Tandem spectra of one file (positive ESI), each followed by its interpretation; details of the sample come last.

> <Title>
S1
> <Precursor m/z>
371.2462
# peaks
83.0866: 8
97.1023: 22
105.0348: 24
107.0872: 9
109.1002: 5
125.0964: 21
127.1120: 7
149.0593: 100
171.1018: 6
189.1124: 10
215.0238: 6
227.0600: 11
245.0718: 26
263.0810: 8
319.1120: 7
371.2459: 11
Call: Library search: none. No confident formula. By mass alone: 107.0872 C8H11+, 97.1023 C7H13+, 83.0866 C6H11+. RT = 6.1 min

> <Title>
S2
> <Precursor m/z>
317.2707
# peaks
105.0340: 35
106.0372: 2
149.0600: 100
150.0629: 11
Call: C18H37O4+; most likely C18H36O4 as [M+H]+. No structure assigned. RT = 6.2 min

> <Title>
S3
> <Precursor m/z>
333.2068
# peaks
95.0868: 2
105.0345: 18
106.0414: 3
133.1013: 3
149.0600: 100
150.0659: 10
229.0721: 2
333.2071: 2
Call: Tentative composition C18H30NaO4+. Another ion of the same compound would help confirm this. RT = 6.2 min.
Peaks:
- 105.0345 C7H5O+
- 149.0600 C9H9O2+
- 333.2071 precursor

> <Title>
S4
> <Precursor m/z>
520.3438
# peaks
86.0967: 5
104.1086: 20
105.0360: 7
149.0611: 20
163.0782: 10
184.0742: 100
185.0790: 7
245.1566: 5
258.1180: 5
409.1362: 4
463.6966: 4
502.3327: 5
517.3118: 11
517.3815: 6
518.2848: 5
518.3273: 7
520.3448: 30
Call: A weak lead: LPC 18:2, C26H50NO7P, [M+H]+. A better scan would help confirm this. RT = 6.3 min.
Peaks:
- 86.0967 C5H12N+
- 104.1086 C5H14NO+
- 149.0611 C9H9O2+
- 245.1566 C16H21O2+
- 502.3327 C26H49NO6P+ (H2O lost)
- 520.3448 precursor

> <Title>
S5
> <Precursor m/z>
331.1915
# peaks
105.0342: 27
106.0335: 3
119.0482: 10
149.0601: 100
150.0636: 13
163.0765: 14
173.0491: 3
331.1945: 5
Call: Tentatively 2-(2-heptoxyethoxy)ethyl benzoate, CCCCCCCOCCOCCOC(=O)c1ccccc1 (C18H28O4, [M+Na]+). RT = 6.4 min.
Peaks:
- 105.0342 C7H5O+
- 149.0601 C9H9O2+
- 163.0765 C10H11O2+
Candidates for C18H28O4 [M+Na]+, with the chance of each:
- 2-(2-heptoxyethoxy)ethyl benzoate, CCCCCCCOCCOCCOC(=O)c1ccccc1, p=58%
- something else, p=42%

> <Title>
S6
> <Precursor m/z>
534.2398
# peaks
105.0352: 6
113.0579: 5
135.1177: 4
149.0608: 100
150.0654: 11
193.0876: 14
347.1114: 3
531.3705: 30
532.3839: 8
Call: C27H36NO10+; most likely C27H32O10 as [M+NH4]+. No structure assigned. Likely class: Benzene and substituted derivatives. A better scan would help confirm this. RT = 6.5 min.
Peaks:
- 105.0352 C7H5O+
- 135.1177 C10H15+
- 149.0608 C9H9O2+
- 193.0876 C11H13O3+
Candidates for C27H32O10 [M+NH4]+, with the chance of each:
- O=C(CCCC(=O)OCCOCCOC(=O)c1ccccc1)OCCOCCOC(=O)c1ccccc1 (in silico), p=12%
- something else, p=88%

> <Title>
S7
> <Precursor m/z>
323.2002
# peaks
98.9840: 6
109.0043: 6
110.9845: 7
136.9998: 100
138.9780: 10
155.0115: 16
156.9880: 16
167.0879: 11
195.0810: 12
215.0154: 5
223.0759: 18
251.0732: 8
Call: Tentative composition C15H32O5P+. A better scan would help confirm this. RT = 6.5 min.
Peaks:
- 98.9840 H4O4P+
- 109.0043 C2H6O3P+
- 110.9845 CH4O4P+
- 136.9998 C3H6O4P+
- 138.9780 C2H4O5P+
- 223.0759 C8H16O5P+
Candidates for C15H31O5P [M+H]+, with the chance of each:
- butyl 3-dibutoxyphosphorylpropanoate, CCCCOC(=O)CCP(=O)(OCCCC)OCCCC, p=22%
- butyl 2-dibutoxyphosphorylpropanoate, CCCCOC(=O)C(C)P(=O)(OCCCC)OCCCC, p=4%
- something else, p=74%

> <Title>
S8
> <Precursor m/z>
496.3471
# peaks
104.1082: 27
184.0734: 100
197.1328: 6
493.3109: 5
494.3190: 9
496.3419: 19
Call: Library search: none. Candidate ion formulas, none certain: C28H50NO4S+ (score 0.12, explains 77%). By mass alone: 104.1082 C5H14NO+. Often a marker: 104.1082 (choline); isomers are possible. RT = 6.5 min

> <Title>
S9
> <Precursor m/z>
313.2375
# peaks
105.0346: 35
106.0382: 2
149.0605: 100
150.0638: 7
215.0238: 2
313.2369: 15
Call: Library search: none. Candidate ion formulas, none certain: C18H33O4+ (score 0.72, explains 68%). If right, neutral C18H32O4, [M+H]+. Under C18H33O4+: fragment formulas: 149.0605 C9H9O2+, 105.0346 C7H5O+. RT = 6.5 min

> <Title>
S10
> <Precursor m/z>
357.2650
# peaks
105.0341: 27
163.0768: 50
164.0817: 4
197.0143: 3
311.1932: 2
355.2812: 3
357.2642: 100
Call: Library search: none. Candidate ion formulas, none certain: C20H37O5+ (score 0.40, explains 74%). RT = 6.5 min

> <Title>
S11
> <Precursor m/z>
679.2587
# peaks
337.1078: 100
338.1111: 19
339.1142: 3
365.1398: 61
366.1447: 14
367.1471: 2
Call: Tentative composition C38H40NaO10+. Another ion of the same compound would help confirm this. RT = 6.6 min

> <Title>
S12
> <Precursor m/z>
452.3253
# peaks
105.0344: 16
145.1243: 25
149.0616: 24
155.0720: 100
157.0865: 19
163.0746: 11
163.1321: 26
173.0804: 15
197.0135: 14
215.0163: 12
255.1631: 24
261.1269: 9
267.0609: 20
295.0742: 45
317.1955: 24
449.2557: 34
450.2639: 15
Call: Tentatively Bis[2-(2-butoxyethoxy)ethyl] hexandioate, CCCCOCCOCCOC(=O)CCCCC(=O)OCCOCCOCCCC (C22H42O8, [M+NH4]+). RT = 6.7 min.
Peaks:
- 105.0344 C7H5O+
- 145.1243 C8H17O2+
- 149.0616 C9H9O2+
- 155.0720 C8H11O3+
- 157.0865 C8H13O3+
- 163.0746 C10H11O2+
- 163.1321 C8H19O3+
- 173.0804 C8H13O4+
Candidates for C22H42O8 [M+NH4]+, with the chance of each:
- Bis[2-(2-butoxyethoxy)ethyl] hexandioate, CCCCOCCOCCOC(=O)CCCCC(=O)OCCOCCOCCCC, p=51%
- bis[2-[2-(2-methylpropoxy)ethoxy]ethyl] hexanedioate, CC(C)COCCOCCOC(=O)CCCCC(=O)OCCOCCOCC(C)C, p=6%
- bis[2-(2-butoxyethoxy)ethyl] 3-methylpentanedioate, CCCCOCCOCCOC(=O)CC(C)CC(=O)OCCOCCOCCCC, p=5%
- bis[2-(2-butoxyethoxy)ethyl] 2-methylpentanedioate, CCCCOCCOCCOC(=O)CCC(C)C(=O)OCCOCCOCCCC, p=3%
- something else, p=35%

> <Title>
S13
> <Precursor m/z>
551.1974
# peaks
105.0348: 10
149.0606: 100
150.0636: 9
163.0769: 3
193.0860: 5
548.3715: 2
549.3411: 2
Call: Tentative composition C30H31O10+. Likely class: Benzene and substituted derivatives. A better scan would help confirm this. RT = 6.7 min.
Peaks:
- 105.0348 C7H5O+
- 149.0606 C9H9O2+
- 193.0860 C11H13O3+

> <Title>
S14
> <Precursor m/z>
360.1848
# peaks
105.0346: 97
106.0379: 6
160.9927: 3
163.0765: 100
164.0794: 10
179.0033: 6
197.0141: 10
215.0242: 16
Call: Tentatively Di(propylene glycol) dibenzoate, CC(COCC(C)OC(=O)c1ccccc1)OC(=O)c1ccccc1 (C20H22O5, [M+NH4]+). Likely class: Benzene and substituted derivatives. RT = 6.7 min.
Peaks:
- 105.0346 C7H5O+
- 163.0765 C10H11O2+
Candidates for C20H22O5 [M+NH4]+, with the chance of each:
- Di(propylene glycol) dibenzoate, CC(COCC(C)OC(=O)c1ccccc1)OC(=O)c1ccccc1, p=62%
- 2-(2-benzoyloxypropoxy)propyl benzoate, CC(COC(=O)c1ccccc1)OCC(C)OC(=O)c1ccccc1, p=14%
- 2-(1-benzoyloxypropan-2-yloxy)propyl benzoate, CC(COC(=O)c1ccccc1)OC(C)COC(=O)c1ccccc1, p=6%
- 3-(3-benzoyloxypropoxy)propyl benzoate, O=C(OCCCOCCCOC(=O)c1ccccc1)c1ccccc1, p=4%
- something else, p=14%

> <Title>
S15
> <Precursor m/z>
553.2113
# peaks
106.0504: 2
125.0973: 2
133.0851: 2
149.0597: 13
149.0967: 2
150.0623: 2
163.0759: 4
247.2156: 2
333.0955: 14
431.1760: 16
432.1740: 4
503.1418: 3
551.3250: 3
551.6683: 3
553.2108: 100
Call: C28H34NaO10+; most likely C28H34O10 as [M+Na]+. No structure assigned. RT = 6.8 min.
Peaks:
- 125.0973 C8H13O+
- 133.0851 C6H13O3+
- 149.0597 C9H9O2+
- 149.0967 C10H13O+
- 163.0759 C10H11O2+
- 431.1760 C23H27O8+
- 553.2108 precursor
Candidates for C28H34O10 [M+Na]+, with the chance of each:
- bis[2-(2-benzoyloxyethoxy)ethyl] hexanedioate, O=C(CCCCC(=O)OCCOCCOC(=O)c1ccccc1)OCCOCCOC(=O)c1ccccc1, p=7%
- O=C(CCC(=O)OCCOCCOC(=O)c1ccccc1)OCCCOCCCOC(=O)c1ccccc1 (in silico), p=4%
- something else, p=89%

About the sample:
Sample origin: Homo sapiens
Instrument: maXis
Preparation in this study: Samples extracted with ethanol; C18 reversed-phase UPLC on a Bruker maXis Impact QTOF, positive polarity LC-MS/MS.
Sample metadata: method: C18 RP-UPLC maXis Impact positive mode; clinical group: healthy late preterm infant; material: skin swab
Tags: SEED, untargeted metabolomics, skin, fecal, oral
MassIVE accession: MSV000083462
